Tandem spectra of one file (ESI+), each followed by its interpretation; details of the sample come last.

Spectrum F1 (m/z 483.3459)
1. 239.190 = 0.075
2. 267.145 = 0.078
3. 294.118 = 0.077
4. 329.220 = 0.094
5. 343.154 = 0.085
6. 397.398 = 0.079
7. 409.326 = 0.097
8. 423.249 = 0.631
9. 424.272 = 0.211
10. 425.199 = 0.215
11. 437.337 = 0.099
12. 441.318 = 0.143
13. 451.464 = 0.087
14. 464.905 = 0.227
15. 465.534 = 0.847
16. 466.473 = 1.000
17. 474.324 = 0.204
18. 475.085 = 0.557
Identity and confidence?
Best ion formula, uncertain: C29H48NaO4+. Another ion of the same compound would help confirm this. Some main peaks are unassigned, so the spectrum may be mixed. Retention time: 4974 s.

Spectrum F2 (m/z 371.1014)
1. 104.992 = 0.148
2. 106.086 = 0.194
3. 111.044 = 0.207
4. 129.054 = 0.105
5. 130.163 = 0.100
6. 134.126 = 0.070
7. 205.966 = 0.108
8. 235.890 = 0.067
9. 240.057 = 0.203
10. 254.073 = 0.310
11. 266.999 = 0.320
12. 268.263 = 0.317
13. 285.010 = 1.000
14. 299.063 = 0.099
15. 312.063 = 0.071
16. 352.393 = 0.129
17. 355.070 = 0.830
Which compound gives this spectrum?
Likely siloxane background ion. Retention time: 5062 s.

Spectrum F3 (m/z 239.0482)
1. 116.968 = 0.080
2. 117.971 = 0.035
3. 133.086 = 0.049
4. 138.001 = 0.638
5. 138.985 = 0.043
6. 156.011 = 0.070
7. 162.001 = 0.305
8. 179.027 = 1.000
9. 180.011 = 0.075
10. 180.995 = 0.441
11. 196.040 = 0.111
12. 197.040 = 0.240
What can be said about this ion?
Neutral losses: C2H4O2 to 179.027. Formula candidates: C10H11N2O3S+ (score 0.80, explains 61%). Top candidate: [M+H]+ of C10H10N2O3S. Under C10H11N2O3S+: fragments: 180.995 C8H5O3S+, 180.011 C8H6NO2S+, 179.027 C8H7N2OS+, 156.011 C6H6NO2S+, 138.001 C6H4NOS+. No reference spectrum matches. Retention time: 5098 s.

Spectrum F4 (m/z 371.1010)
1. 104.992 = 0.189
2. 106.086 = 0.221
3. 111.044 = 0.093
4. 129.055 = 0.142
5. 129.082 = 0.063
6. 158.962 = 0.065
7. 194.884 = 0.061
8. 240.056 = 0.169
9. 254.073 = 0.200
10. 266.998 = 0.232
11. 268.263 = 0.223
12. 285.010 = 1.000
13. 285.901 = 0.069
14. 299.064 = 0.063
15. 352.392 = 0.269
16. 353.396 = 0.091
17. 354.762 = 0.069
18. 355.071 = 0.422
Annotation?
Small ions: 129.055 C6H9O3+, 111.044 C6H7O2+, 106.086 C4H12NO2+. Formula: undetermined. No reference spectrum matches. Retention time: 5124 s.

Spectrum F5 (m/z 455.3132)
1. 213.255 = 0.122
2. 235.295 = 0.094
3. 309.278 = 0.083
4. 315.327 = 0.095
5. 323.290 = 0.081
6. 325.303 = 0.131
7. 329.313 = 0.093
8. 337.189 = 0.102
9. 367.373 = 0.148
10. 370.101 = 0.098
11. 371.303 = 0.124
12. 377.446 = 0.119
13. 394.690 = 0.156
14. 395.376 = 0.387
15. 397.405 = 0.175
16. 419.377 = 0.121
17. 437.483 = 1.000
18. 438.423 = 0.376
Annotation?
Best ion formula, uncertain: C27H44NaO4+. Another ion of the same compound would help confirm this. Some main peaks are unassigned, so the spectrum may be mixed. Retention time: 5224 s.

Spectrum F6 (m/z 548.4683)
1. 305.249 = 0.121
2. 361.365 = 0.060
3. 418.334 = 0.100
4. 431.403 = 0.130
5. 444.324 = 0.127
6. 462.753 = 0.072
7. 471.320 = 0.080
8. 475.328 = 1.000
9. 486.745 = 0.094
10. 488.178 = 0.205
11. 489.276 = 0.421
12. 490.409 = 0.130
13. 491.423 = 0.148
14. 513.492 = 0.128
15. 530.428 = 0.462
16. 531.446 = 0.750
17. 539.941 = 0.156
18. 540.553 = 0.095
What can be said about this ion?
Best ion formula, uncertain: C34H62NO4+. Some main peaks are unassigned, so the spectrum may be mixed. Retention time: 5260 s.

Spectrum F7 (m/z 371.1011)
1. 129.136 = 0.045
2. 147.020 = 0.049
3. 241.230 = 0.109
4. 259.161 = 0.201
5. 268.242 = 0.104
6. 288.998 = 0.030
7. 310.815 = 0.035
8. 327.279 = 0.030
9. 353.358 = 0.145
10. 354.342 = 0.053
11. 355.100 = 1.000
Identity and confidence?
Likely siloxane background ion. A better scan would help confirm this. Retention time: 5278 s.

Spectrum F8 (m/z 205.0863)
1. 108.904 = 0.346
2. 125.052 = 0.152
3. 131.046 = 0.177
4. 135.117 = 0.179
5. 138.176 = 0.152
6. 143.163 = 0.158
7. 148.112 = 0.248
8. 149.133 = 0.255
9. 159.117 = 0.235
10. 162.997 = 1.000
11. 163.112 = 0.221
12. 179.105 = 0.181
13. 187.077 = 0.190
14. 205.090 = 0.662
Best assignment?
Neutral losses: H2O to 187.077. Formula: undetermined. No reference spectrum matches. Retention time: 5366 s.

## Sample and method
Organism: Homo sapiens
Mass spectrometer: LTQ Orbitrap Velos
Method: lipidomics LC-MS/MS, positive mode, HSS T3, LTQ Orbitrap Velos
Material: primary lung fibroblasts
Treatment: mock infection (no virus)
Time: 0 h
Data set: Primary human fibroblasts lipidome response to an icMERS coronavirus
